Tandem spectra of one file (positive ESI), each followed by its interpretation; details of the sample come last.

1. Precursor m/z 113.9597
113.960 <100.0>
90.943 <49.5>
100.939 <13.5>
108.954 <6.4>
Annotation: Reads as inorganic or metal-containing ion. Estimated probability 0.80. Elutes at 7.6 min.

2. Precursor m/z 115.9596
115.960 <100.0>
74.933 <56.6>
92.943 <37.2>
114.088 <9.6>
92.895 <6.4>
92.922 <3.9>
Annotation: Reads as inorganic or metal-containing ion. A better scan would help confirm this. Estimated probability 0.77. Elutes at 7.4 min.

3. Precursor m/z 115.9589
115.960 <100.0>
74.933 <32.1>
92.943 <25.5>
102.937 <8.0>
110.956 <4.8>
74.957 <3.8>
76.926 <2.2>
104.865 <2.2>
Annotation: Reads as inorganic or metal-containing ion. Estimated probability 0.80. Elutes at 7.4 min.

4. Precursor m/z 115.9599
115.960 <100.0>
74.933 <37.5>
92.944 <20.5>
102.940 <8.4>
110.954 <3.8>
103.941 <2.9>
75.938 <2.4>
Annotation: Reads as inorganic or metal-containing ion. Estimated probability 0.80. Elutes at 7.4 min.

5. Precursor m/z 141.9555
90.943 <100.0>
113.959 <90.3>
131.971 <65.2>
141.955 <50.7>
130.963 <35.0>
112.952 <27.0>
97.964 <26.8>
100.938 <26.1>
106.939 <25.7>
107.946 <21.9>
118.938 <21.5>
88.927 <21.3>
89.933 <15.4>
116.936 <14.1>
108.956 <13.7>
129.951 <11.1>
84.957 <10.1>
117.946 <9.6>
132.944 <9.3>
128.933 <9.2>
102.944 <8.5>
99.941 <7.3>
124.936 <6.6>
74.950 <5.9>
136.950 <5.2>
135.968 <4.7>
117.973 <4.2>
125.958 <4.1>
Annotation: Reads as inorganic or metal-containing ion. Estimated probability 0.80. Elutes at 7.6 min.

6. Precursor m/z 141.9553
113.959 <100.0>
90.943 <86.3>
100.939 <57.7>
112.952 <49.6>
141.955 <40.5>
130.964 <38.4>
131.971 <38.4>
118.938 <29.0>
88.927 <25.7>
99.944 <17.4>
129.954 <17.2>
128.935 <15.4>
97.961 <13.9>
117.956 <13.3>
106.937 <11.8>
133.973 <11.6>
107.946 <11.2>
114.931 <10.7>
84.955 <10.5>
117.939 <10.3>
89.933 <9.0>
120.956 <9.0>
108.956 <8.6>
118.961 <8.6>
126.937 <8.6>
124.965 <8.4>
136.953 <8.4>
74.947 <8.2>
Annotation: Reads as inorganic or metal-containing ion. Estimated probability 0.80. Elutes at 7.5 min.

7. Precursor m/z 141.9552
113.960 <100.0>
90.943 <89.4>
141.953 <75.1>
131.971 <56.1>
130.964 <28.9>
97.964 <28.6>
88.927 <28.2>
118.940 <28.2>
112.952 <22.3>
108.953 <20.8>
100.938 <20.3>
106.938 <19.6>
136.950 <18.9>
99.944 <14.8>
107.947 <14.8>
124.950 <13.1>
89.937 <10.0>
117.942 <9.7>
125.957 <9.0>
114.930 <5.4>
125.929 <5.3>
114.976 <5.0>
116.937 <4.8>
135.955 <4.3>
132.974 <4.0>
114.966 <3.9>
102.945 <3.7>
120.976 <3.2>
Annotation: Reads as inorganic or metal-containing ion. Estimated probability 0.80. Elutes at 7.6 min.

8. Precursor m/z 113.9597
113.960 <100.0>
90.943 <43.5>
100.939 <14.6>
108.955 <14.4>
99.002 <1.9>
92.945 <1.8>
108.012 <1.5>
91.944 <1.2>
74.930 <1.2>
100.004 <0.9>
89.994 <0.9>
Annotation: Reads as inorganic or metal-containing ion. A better scan would help confirm this. Estimated probability 0.78. Elutes at 7.5 min.

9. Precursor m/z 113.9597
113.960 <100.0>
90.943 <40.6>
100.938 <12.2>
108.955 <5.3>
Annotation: Reads as inorganic or metal-containing ion. Estimated probability 0.80. Elutes at 7.6 min.

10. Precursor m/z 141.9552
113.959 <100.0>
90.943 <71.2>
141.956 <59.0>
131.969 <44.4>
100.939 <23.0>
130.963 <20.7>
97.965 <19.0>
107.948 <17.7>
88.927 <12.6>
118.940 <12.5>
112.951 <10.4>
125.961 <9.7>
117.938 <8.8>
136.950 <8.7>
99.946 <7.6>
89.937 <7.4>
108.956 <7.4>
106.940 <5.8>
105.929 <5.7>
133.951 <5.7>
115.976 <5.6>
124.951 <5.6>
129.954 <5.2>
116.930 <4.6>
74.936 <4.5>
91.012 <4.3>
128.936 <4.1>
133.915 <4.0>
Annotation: Reads as inorganic or metal-containing ion. Estimated probability 0.80. Elutes at 7.6 min.

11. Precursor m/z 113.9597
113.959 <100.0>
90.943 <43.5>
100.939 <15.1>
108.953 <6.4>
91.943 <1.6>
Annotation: Reads as inorganic or metal-containing ion. Estimated probability 0.80. Elutes at 7.6 min.

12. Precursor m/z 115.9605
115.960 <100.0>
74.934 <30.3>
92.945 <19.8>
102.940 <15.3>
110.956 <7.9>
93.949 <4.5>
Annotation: Reads as inorganic or metal-containing ion. Estimated probability 0.80. Elutes at 7.5 min.

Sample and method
Mass spectrometer: maXis
Run type: blank
Title: DrugMetabolism
